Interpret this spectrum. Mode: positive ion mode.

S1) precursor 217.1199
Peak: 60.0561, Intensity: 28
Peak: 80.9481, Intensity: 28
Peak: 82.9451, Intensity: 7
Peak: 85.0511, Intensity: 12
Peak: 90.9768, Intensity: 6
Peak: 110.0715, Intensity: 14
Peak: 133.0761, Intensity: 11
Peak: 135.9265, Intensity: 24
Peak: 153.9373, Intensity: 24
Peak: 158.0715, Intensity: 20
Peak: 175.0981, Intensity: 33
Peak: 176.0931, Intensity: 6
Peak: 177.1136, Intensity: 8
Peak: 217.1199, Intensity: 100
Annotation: Ion C10H13N6+, likely [M+H]+ of C10H12N6; structure open. This scan alone may not settle the call. (p = 0.83). Retention 494 s.

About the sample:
Sample origin: Mus musculus
Instrument: Q Exactive
Preparation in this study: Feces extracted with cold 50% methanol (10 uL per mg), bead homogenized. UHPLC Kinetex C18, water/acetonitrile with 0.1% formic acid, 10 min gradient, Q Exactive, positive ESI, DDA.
Material: feces
Method: C18 positive mode DDA Q Exactive
Dataset: Maternal Infant Mouse Antibiotics
Tags: antibiotics, milk
